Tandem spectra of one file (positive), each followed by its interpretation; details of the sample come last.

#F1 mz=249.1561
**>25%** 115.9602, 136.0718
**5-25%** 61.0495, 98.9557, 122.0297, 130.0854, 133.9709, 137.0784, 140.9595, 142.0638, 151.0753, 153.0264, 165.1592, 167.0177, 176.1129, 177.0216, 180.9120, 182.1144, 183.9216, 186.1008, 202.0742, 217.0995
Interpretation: Tentative composition C12H22N2NaO2+. This ion alone may not settle the call. Much of the strong signal is not assigned to this ion. It comes off at 63 s.

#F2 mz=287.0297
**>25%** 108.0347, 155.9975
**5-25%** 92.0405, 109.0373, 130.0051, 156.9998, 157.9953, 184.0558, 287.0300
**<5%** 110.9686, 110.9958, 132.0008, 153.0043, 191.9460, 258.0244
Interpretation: Candidate ion formulas, none certain: C8H12N2NaO6S+ (90% of fragment height). It comes off at 169 s.

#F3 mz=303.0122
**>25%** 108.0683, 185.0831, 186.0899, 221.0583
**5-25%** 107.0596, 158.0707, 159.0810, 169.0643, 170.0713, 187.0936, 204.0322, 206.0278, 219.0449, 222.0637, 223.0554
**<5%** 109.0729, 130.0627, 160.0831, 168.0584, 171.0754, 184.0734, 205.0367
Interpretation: Losses from the precursor: SO3 to 223.0554. Candidate ion formulas, none certain: C14H12BrN2O+ (45% of fragment height). It comes off at 38 s.

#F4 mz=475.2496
**>25%** 229.1337
**5-25%** 120.0704, 136.0681, 169.1191, 180.0860, 183.0968, 183.1351, 196.0768 [C10H11FNO2+], 215.1394, 217.1162, 219.1302, 230.1375, 244.0721, 256.0779 [C15H11FNO2+], 285.0896 [C20H13O2+], 287.0199, 299.1137, 303.1084, 332.0645, 347.1439 [C23H20FO2+], 411.0780, 472.2149
Interpretation: Tentative composition C28H32FN4O2+. It comes off at 171 s.

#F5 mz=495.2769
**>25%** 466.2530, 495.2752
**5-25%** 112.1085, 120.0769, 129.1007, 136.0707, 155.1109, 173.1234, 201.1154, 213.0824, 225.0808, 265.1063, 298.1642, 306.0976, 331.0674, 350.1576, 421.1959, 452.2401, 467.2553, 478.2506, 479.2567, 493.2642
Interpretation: Losses from the precursor: NH3 to 478.2506. Candidate ion formulas, none certain: C24H39N4O7+ (76% of fragment height). It comes off at 149 s.

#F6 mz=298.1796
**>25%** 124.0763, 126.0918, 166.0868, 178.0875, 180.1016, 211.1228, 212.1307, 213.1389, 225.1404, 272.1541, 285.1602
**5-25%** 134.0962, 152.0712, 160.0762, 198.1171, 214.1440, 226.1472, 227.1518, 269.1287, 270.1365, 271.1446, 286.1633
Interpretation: Fragments with one fitting formula: 166.0868 C9H12NO2+, 152.0712 C8H10NO2+, 134.0962 C9H12N+, 126.0918 C7H12NO+, 124.0763 C7H10NO+. It comes off at 182 s.

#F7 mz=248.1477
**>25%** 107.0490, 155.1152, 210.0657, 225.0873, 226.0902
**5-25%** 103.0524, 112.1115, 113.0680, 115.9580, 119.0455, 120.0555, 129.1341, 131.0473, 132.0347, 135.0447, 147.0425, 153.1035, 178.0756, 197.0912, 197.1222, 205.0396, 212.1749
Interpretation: Fragments with one fitting formula: 112.1115 C7H14N+. It comes off at 147 s.

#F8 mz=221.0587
**>25%** 107.0597 [C6H7N2+], 108.0692, 185.0825 [C10H9N4+ loss of HCl], 186.0892 [C10H10N4+•], 221.0576 [precursor]
**5-25%** 76.9088, 78.0689, 109.0703, 120.0834, 129.0718, 135.0449, 143.0725, 146.0706 [C8H8N3+ loss of C2H2ClN], 149.0251, 149.1076, 158.0679, 161.0870, 168.0586, 169.0635, 170.0736, 176.9290, 187.0914
Interpretation: Ion C10H10ClN4+, likely [M+H]+ of C10H9ClN4; structure open. A better scan would help confirm this. It comes off at 66 s.
Candidates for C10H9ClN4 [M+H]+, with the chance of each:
- 4-N-(6-chloropyridazin-3-yl)benzene-1,4-diamine, Nc1ccc(Nc2ccc(Cl)nn2)cc1, p=0.26
- 4-N-(5-chloropyrimidin-2-yl)benzene-1,4-diamine, Nc1ccc(Nc2ncc(Cl)cn2)cc1, p=0.04
- Nc1ccc(Nc2nccc(Cl)n2)cc1 (in silico), p=0.03
- none of these, p=0.67

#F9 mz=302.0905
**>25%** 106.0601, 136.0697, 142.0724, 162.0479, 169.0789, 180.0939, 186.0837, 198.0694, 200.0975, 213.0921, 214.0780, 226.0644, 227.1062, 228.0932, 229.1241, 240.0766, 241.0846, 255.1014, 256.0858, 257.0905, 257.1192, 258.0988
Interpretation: Losses from the precursor: CO2 to 258.0988, CH2O2 to 256.0858. It comes off at 177 s.

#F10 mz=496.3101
**>25%** 398.3434 [C27H44NO+ loss of H2O4S], 399.3467
**5-25%** 400.3504, 416.3537 [C27H46NO2+ loss of SO3]
**<5%** 399.4009, 417.3579
Interpretation: Tentative composition C27H46NO5S+. It comes off at 182 s.
Candidates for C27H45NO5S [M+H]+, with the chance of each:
- CC(C)CCCC(C)C1CCC2C3CC(=NO)C4=CC(OS(=O)(=O)O)CCC4(C)C3CCC12C, p=0.10
- CC1CCC2C(C)C3CCC4C(CC5C4CC(O)C4CC(OS(=O)(=O)O)CCC45C)C3CN2C1 (in silico), p=0.05
- none of these, p=0.85

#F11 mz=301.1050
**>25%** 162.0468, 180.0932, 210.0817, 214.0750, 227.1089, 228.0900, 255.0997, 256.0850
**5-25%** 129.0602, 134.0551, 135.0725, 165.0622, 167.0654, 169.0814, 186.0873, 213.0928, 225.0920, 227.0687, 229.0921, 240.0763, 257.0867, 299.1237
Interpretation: Losses from the precursor: CH3NO to 256.0850, CH2O2 to 255.0997. It comes off at 175 s.

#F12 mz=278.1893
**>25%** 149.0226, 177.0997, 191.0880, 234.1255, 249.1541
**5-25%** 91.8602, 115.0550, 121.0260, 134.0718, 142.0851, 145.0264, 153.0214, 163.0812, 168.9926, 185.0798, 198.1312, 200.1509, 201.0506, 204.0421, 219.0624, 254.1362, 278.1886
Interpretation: Fragments with one fitting formula: 115.0550 C9H7+. It comes off at 61 s.

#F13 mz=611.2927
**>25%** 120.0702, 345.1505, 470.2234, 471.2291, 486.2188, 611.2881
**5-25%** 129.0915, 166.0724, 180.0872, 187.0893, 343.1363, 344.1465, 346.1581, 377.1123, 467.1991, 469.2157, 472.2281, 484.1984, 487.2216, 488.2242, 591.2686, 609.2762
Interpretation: Fragments with one fitting formula: 129.0915 C7H13O2+. It comes off at 171 s.

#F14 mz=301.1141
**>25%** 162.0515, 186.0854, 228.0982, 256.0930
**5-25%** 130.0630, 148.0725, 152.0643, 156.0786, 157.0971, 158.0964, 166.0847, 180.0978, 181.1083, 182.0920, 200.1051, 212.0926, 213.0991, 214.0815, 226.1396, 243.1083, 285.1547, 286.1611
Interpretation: Losses from the precursor: CH3NO to 256.0930. Fragments with one fitting formula: 158.0964 C11H12N+. Candidate ion formulas, none certain: C11H17N4O6+ (83% of fragment height). It comes off at 181 s.

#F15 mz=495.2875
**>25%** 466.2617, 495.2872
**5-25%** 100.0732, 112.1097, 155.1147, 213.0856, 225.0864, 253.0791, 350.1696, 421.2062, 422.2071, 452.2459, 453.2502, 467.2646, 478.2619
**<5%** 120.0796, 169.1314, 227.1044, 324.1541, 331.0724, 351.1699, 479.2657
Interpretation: Losses from the precursor: NH3 to 478.2619. It comes off at 147 s.

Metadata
Species: Homo sapiens
Mass spectrometer: maXis
Preparation in this study: C18 reversed-phase LC-MS/MS, positive polarity, maXis instrument.
Run details: method: C18 LC-MS/MS, positive mode, maXis; material: stool; clinical group: inflammatory bowel disease
Title: IBD Biobank Stool Samples - C18-LC-MS/MS Positive Polarity
Tags: Human, IBD, Stool
